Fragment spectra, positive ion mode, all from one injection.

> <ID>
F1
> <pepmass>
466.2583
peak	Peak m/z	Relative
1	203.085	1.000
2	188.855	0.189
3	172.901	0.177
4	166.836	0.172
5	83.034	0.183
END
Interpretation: No confident formula. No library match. Eluted at 0.7 min. Energy setting: 23.

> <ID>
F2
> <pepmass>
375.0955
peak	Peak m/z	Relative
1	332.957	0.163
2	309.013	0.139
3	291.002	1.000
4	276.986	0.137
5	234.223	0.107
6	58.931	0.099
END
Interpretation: No confident formula. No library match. Eluted at 2.2 min. Energy setting: 23.

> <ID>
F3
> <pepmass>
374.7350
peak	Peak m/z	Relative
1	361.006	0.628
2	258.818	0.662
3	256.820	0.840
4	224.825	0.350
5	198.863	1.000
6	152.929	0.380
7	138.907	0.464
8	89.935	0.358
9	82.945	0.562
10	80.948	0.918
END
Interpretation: Reads as inorganic or metal-containing ion. Estimated probability 0.80. Eluted at 1.5 min. Energy setting: 23.

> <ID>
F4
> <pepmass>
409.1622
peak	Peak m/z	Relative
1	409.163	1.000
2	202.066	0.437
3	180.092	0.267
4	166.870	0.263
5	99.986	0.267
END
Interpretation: Best ion formula, uncertain: C22H26NaO6+. Eluted at 0.7 min. Energy setting: 23.

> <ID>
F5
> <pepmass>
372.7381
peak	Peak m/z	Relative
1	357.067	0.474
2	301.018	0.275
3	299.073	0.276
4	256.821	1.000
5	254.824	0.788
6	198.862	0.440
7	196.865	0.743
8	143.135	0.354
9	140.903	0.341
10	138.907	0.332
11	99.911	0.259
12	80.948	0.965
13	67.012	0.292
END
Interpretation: Reads as inorganic or metal-containing ion. This scan alone may not settle the call. Estimated probability 0.78. Eluted at 1.4 min. Energy setting: 23.

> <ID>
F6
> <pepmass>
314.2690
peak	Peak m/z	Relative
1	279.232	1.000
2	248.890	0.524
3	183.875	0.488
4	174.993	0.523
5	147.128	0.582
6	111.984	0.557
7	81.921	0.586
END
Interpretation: Ion formula C18H36NO3+; adduct and structure open. Much of the strong signal is not assigned to this ion. Eluted at 2.1 min. Energy setting: 23.

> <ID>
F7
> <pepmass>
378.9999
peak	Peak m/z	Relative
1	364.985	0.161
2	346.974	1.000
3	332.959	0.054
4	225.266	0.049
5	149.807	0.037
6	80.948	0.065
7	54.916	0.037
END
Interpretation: Reads as inorganic or metal-containing ion. Estimated probability 0.80. Eluted at 2.1 min. Energy setting: 23.

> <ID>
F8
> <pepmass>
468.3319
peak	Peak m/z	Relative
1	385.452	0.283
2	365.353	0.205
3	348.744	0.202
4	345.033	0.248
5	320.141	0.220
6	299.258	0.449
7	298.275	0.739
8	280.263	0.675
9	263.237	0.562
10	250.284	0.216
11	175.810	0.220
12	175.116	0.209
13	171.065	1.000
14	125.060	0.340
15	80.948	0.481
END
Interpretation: No confident formula. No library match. Eluted at 2.2 min. Energy setting: 23.

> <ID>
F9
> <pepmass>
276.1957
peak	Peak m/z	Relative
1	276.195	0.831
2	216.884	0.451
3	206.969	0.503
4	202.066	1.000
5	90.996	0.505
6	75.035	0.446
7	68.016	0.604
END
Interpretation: Best ion formula, uncertain: C17H26NO2+. Much of the strong signal is not assigned to this ion. Eluted at 1.0 min. Energy setting: 23.

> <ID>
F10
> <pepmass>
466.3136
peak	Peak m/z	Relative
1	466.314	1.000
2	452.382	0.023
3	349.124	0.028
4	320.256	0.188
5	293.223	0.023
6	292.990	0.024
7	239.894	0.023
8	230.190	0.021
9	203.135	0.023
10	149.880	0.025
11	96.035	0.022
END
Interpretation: Mass differences fit C6H10O4 to 320.256. No confident formula. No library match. Eluted at 2.0 min. Energy setting: 23.

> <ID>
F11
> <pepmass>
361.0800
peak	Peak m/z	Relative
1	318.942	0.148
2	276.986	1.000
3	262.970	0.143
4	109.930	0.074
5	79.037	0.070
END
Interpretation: Tentative formulas, best first: C19H22BrO2+, score 0.23. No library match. Eluted at 2.0 min. Energy setting: 23.

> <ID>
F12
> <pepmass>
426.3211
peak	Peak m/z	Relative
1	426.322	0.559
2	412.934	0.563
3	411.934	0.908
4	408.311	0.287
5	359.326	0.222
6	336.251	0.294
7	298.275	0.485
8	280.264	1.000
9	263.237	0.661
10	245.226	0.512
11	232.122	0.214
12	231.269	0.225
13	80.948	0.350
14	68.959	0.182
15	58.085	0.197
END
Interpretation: Best ion formula, uncertain: C24H44NO5+. Eluted at 2.0 min. Energy setting: 23.

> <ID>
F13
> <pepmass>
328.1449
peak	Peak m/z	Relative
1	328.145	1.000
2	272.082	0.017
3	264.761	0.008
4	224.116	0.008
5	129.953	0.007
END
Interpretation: Ion formula C14H24NaO7+; adduct and structure open. What was isolated is the M+1 isotope of that ion. Eluted at 1.8 min. Energy setting: 23.

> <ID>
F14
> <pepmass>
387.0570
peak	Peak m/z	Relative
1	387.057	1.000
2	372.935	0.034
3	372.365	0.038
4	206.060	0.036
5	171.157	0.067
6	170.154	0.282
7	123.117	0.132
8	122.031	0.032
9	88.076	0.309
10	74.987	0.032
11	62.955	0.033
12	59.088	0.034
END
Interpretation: No confident formula. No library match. Eluted at 1.7 min. Energy setting: 23.

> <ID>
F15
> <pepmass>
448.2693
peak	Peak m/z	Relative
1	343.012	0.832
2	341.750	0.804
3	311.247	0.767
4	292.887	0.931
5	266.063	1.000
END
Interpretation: Best ion formula, uncertain: C25H38NO6+. Much of the strong signal is not assigned to this ion. The spectrum may be mixed. Eluted at 1.0 min. Energy setting: 23.

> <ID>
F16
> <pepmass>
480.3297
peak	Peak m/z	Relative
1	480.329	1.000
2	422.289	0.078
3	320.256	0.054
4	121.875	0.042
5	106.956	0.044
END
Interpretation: Best ion formula, uncertain: C25H47NNaO6+. Estimated probability 0.89. Eluted at 2.2 min. Energy setting: 23.
Peaks:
  320.256 C18H35NNaO2+
  422.289 C22H41NNaO5+ loss of C3H6O
  480.329 precursor

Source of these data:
Species: Homo sapiens
Instrument: Thermo Orbitrap Exploris 240
Sample: time: 72 hours post infection; treatment: mock infection; material: cultured fibroblast cells; strain: HFF-hTERT fibroblasts; infection status: Uninfected
Data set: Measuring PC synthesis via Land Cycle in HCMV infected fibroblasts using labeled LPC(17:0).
